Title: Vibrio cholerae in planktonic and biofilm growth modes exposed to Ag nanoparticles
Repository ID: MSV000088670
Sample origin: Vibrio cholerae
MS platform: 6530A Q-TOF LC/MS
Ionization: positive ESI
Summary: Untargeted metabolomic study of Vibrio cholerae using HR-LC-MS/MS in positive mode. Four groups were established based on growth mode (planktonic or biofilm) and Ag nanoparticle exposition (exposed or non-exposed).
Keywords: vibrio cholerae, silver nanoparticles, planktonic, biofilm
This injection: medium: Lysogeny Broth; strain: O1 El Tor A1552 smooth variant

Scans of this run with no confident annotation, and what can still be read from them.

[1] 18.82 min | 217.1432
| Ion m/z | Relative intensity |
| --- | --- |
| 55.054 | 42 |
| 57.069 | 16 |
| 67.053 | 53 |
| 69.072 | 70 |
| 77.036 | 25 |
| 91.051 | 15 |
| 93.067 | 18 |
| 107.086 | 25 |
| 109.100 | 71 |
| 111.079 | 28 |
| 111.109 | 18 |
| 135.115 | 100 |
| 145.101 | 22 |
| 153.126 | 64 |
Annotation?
The ion is C11H21O4+.
Annotated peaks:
- 153.126 C10H17O+ (CH2O2 + H2O lost)
- 145.101 C11H13+ (H8O4 lost)
- 111.079 C7H11O+
- 109.100 C8H13+
- 107.086 C8H11+
- 67.053 C5H7+
- 57.069 C4H9+
- 55.054 C4H7+

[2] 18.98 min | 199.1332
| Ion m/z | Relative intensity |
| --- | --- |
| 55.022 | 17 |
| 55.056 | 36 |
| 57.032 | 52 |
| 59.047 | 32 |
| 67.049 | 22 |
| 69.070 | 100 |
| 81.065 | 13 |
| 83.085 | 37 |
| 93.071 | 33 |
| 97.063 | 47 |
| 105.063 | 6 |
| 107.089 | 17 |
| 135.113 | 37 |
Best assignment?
The ion is C11H19O3+. Some main peaks are unassigned, so the spectrum may be mixed.

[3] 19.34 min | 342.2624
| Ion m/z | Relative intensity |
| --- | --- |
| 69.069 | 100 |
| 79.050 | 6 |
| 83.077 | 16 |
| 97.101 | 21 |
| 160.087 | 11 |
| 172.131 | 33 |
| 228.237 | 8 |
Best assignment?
Tentative composition C17H37NNaO4+. This ion alone may not settle the call.
Annotated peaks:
- 172.131 C9H18NO2+
- 97.101 C7H13+
- 69.069 C5H9+

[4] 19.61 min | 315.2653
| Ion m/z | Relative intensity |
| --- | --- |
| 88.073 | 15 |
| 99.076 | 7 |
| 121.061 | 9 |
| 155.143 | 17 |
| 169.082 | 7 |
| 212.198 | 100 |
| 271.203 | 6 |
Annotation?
The ion is C17H35N2O3+. A better scan would help confirm this. Some main peaks are unassigned, so the spectrum may be mixed.

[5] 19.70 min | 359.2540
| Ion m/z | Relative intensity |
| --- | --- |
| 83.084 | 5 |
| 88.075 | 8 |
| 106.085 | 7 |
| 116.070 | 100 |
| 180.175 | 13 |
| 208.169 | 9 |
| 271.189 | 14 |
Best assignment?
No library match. Formula candidates: C18H35N2O5+ 0.87. If right, neutral C18H34N2O5, [M+H]+. If C18H35N2O5+: fragments: 271.189 C15H27O4+, 208.169 C13H22NO+, 180.175 C12H22N+, 116.070 C5H10NO2+, 106.085 C4H12NO2+, 88.075 C4H10NO+, 83.084 C6H11+.

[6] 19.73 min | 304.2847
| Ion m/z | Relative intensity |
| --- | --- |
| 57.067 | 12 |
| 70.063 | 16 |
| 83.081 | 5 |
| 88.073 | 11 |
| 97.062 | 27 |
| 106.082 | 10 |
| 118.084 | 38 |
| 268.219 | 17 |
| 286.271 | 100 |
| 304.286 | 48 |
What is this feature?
The ion is C17H38NO3+. A better scan would help confirm this.

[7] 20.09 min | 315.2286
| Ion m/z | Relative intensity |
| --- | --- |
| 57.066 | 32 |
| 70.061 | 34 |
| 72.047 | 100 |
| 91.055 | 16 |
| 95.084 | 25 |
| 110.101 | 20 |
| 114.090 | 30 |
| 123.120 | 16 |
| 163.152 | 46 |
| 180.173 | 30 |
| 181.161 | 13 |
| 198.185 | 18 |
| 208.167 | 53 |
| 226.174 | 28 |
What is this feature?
The ion is C16H31N2O4+. A better scan would help confirm this. Some main peaks are unassigned, so the spectrum may be mixed.

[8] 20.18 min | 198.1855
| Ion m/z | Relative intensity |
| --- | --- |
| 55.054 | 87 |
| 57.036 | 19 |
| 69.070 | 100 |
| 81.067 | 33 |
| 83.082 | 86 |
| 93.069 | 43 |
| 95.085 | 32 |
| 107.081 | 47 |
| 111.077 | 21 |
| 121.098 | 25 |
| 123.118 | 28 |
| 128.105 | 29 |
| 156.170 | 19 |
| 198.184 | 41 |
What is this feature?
The ion is C12H24NO+. A better scan would help confirm this.

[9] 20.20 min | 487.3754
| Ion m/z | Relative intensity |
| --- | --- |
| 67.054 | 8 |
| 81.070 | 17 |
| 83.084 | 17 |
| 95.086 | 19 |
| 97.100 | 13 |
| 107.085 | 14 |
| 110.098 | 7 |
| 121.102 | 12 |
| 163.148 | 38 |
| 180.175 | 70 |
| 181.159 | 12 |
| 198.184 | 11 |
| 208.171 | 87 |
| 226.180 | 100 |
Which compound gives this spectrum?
Tentative composition C26H51N2O6+.
Annotated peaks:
- 226.180 C13H24NO2+
- 208.171 C13H22NO+
- 198.184 C12H24NO+
- 181.159 C12H21O+
- 180.175 C12H22N+
- 163.148 C12H19+
- 121.102 C9H13+
- 107.085 C8H11+
- 97.100 C7H13+
- 95.086 C7H11+
- 83.084 C6H11+
- 81.070 C6H9+
- 67.054 C5H7+

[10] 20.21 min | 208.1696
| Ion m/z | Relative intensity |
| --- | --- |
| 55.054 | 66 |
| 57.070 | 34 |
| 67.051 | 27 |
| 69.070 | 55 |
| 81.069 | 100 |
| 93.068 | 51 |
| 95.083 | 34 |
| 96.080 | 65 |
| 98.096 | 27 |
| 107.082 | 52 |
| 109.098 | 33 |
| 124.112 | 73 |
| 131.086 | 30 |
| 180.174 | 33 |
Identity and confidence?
Tentative composition C13H22NO+. A better scan would help confirm this.
Annotated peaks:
- 180.174 C12H22N+ (CO lost)
- 131.086 C10H11+ (C3H11NO lost)
- 124.112 C8H14N+ (C5H8O lost)
- 98.096 C6H12N+
- 96.080 C6H10N+
- 81.069 C6H9+
- 69.070 C5H9+
- 57.070 C4H9+
- 55.054 C4H7+

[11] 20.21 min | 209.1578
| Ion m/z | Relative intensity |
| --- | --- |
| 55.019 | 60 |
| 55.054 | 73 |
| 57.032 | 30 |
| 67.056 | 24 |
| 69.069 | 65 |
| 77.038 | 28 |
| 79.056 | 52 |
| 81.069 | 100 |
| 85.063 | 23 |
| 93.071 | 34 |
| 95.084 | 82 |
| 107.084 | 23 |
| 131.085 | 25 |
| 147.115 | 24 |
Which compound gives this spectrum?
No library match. No confident formula.

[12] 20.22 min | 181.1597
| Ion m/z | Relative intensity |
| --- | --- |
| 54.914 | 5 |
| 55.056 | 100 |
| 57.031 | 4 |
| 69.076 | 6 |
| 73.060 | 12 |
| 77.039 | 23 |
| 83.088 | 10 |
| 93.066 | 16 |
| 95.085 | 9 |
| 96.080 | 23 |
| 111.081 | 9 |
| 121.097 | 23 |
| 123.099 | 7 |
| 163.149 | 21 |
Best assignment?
Tentative composition C12H21O+. Some main peaks are unassigned, so the spectrum may be mixed.

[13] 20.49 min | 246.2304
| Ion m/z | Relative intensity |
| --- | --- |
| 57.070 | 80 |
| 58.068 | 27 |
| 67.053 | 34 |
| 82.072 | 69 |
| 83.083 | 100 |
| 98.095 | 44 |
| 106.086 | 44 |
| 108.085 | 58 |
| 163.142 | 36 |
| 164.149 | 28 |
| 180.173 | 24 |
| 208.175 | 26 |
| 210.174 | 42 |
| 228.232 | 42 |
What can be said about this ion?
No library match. No confident formula.

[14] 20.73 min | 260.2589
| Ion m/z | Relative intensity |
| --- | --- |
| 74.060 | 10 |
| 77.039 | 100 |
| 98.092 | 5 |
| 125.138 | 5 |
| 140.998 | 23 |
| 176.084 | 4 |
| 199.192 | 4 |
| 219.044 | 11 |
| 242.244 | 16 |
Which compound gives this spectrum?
The ion is C15H34NO2+. A better scan would help confirm this.

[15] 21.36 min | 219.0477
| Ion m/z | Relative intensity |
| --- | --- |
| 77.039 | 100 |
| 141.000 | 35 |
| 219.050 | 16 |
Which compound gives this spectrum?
Likely Diphenylsulfone, O=S(=O)(c1ccccc1)c1ccccc1 (C12H10O2S, [M+H]+).
Annotated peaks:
- 141.000 C6H5O2S+ (*S(=O)(=O)c1ccccc1)
- 77.039 C6H5+ phenyl
Structure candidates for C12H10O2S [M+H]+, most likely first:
- Diphenylsulfone, O=S(=O)(c1ccccc1)c1ccccc1: 83%
- O=S(=O)(C=C1C=CC=C1)C=C1C=CC=C1: 4%
- other: 13%

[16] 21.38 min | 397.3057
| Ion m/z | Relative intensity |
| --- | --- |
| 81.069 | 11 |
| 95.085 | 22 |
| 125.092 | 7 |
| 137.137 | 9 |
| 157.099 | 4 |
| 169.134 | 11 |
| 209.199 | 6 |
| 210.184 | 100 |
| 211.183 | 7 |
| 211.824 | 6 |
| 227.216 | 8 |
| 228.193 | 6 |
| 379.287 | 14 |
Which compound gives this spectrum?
The ion is C22H41N2O4+. A better scan would help confirm this.
Annotated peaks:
- 210.184 C13H24NO+
- 209.199 C13H25N2+
- 169.134 C9H17N2O+
- 157.099 C12H13+
- 95.085 C7H11+
- 81.069 C6H9+
Structure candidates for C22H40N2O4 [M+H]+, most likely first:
- 2-[[(Z)-13-(heptanoylamino)tridec-8-enoyl]amino]acetic acid, CCCCCCC(=O)NCCCCC=CCCCCCCC(=O)NCC(=O)O: 11%
- other: 89%

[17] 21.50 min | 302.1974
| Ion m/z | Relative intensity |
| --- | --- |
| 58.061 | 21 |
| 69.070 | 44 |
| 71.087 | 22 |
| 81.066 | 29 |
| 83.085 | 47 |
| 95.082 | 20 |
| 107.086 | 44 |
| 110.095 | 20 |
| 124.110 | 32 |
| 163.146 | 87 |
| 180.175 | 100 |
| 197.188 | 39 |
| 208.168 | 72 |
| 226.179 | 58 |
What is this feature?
Tentative composition C15H28NO5+.
Annotated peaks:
- 226.179 C13H24NO2+ (C2H4O3 lost)
- 208.168 C13H22NO+ (C2H6O4 lost)
- 197.188 C13H25O+
- 180.175 C12H22N+
- 110.095 C7H12N+
- 107.086 C8H11+
- 83.085 C6H11+
- 69.070 C5H9+
Structure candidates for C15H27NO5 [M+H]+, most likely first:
- O=C(O)CCCCCCCCCCCC(=O)NCC(=O)O (in silico): 11%
- other: 89%

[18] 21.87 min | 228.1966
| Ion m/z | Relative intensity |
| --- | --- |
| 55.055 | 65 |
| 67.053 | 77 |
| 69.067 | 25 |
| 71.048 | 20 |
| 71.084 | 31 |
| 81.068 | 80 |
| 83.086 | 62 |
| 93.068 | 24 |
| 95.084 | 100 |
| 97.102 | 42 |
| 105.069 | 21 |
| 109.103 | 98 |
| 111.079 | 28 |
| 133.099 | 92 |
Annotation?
The ion is C13H26NO2+.
Annotated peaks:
- 111.079 C7H11O+
- 105.069 C8H9+
- 97.102 C7H13+
- 93.068 C7H9+
- 83.086 C6H11+
- 81.068 C6H9+
- 71.084 C5H11+
- 71.048 C4H7O+
- 67.053 C5H7+
- 55.055 C4H7+

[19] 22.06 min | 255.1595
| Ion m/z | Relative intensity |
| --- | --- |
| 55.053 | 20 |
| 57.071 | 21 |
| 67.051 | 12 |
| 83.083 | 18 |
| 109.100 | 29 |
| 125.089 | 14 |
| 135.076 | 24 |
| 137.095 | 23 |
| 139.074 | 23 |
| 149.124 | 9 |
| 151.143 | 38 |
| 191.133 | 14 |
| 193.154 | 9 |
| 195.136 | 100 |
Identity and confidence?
Tentative composition C14H23O4+. The call may need more than this one scan.
Annotated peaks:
- 195.136 C12H19O2+ (C2H4O2 lost)
- 139.074 C8H11O2+
- 137.095 C9H13O+
- 109.100 C8H13+
- 55.053 C4H7+

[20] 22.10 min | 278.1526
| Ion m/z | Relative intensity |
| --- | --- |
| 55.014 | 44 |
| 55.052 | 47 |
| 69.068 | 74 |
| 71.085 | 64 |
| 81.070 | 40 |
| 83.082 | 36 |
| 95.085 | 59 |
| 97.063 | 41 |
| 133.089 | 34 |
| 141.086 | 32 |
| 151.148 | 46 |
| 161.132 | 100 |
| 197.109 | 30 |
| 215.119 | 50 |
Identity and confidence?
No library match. Formula candidates: C12H25NO4P+ 0.26; C13H25ClNO3+ 0.12; C14H20N3O3+ 0.10. Small ions: 161.132 C12H17+, 151.148 C11H19+, 95.085 C7H11+, 81.070 C6H9+, 71.085 C5H11+, 69.068 C5H9+.

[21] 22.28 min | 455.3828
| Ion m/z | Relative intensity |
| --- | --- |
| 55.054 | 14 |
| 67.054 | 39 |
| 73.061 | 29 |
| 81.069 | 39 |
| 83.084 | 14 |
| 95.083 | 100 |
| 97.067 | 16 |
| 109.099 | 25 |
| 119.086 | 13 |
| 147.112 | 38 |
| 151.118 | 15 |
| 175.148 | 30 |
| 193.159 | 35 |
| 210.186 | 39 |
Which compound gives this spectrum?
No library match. No confident formula. Small ions: 83.084 C6H11+, 55.054 C4H7+.

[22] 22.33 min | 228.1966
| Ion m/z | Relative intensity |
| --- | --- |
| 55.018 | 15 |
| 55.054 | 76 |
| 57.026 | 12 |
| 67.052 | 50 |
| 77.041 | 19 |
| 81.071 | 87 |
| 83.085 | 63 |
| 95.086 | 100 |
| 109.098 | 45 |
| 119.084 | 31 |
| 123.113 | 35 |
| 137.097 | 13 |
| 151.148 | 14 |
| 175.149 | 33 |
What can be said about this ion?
The ion is C13H26NO2+. Likely class: Fatty Acyls. A better scan would help confirm this.
Annotated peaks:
- 175.149 C13H19+ (2 H2O + NH3 lost)
- 151.148 C11H19+ (C2H7NO2 lost)
- 95.086 C7H11+
- 83.085 C6H11+
- 81.071 C6H9+
- 55.054 C4H7+
- 55.018 C3H3O+

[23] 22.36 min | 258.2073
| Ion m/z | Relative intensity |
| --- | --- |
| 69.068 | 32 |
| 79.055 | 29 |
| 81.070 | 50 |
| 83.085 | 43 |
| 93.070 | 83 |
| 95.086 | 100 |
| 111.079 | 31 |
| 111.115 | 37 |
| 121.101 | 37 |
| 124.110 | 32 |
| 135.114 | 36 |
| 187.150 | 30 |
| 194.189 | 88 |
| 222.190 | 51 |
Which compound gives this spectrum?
Tentatively the lipid FA 14:1;O2 amide (C14H27NO3, [M+H]+).
Annotated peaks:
- 194.189 C13H24N+ (CH2O2 + H2O lost)
- 121.101 C9H13+
- 111.115 C8H15+
- 111.079 C7H11O+
- 95.086 C7H11+
- 93.070 C7H9+
- 83.085 C6H11+
- 81.070 C6H9+
- 79.055 C6H7+
- 69.068 C5H9+

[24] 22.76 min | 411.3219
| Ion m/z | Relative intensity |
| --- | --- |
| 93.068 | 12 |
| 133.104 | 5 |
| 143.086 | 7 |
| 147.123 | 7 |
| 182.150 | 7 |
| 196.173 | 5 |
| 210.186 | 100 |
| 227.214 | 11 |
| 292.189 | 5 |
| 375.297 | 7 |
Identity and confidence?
Tentative composition C23H43N2O4+. A better scan would help confirm this.
Annotated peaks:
- 375.297 C23H39N2O2+ (2 H2O lost)
- 210.186 C13H24NO+
- 143.086 C11H11+

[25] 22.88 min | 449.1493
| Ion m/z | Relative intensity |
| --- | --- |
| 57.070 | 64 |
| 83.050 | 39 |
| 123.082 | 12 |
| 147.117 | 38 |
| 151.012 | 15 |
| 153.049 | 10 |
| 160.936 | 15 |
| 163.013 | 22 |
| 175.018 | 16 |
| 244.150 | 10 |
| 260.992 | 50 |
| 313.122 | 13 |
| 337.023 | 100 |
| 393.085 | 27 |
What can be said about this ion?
Tentative composition C19H31O8P2+.
Annotated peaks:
- 393.085 C15H23O8P2+ (C4H8 lost)
- 337.023 C11H15O8P2+
- 260.992 C5H11O8P2+
- 147.117 C11H15+
- 83.050 C5H7O+
- 57.070 C4H9+
Structure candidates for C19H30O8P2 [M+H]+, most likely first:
- CC(C)(C)c1ccc(OP2(=O)OCC3(COP(=O)(O)OC3)CO2)c(C(C)(C)C)c1: 51%
- other: 49%

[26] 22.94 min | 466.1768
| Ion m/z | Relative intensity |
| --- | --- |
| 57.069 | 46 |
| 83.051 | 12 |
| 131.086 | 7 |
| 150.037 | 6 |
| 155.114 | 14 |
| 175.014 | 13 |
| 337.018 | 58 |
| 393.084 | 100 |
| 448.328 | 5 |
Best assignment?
Tentative composition C19H34NO8P2+. This ion alone may not settle the call.
Annotated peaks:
- 393.084 C15H23O8P2+ (C4H11N lost)
- 175.014 C6H8O4P+
- 131.086 C10H11+
- 57.069 C4H9+

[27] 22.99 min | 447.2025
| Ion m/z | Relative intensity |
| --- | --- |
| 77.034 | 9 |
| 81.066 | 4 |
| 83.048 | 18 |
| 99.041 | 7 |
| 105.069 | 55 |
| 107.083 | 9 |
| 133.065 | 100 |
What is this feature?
Tentatively Didrovaltrate, CC(=O)OC1CC2C(COC(=O)CC(C)C)=COC(OC(=O)CC(C)C)C2C12CO2 (C22H32O8, [M+Na]+).
Annotated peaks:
- 133.065 C9H9O+
- 105.069 C8H9+
- 99.041 C3H8NaO2+
Structure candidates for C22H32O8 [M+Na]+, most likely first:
- Didrovaltrate, CC(=O)OC1CC2C(COC(=O)CC(C)C)=COC(OC(=O)CC(C)C)C2C12CO2: 61%
- 5,6-dihydrovaltrate, CC(=O)OCC1=COC(OC(=O)CC(C)C)C2C1CC(OC(=O)CC(C)C)C21CO1: 6%
- other: 33%

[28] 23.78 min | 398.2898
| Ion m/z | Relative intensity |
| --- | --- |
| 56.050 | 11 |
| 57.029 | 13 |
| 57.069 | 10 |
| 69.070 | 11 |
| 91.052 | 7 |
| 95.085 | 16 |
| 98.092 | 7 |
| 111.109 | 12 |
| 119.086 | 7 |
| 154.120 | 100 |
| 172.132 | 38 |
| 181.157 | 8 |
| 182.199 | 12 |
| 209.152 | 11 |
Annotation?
The ion is C22H40NO5+. A better scan would help confirm this. Some main peaks are unassigned, so the spectrum may be mixed.

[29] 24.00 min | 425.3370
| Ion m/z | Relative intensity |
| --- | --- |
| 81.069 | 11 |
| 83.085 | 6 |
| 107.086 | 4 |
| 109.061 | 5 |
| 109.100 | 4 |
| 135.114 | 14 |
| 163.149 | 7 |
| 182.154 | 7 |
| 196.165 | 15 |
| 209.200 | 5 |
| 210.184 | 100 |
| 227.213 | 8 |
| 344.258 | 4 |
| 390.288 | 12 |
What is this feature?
Tentative composition C24H45N2O4+. A better scan would help confirm this.
Annotated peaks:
- 344.258 C22H34NO2+ (C2H11NO2 lost)
- 210.184 C13H24NO+
- 209.200 C13H25N2+
- 182.154 C11H20NO+
- 135.114 C5H15N2O2+
- 109.100 C8H13+
- 109.061 C2H9N2O3+
- 107.086 C8H11+
- 83.085 C6H11+
- 81.069 C6H9+
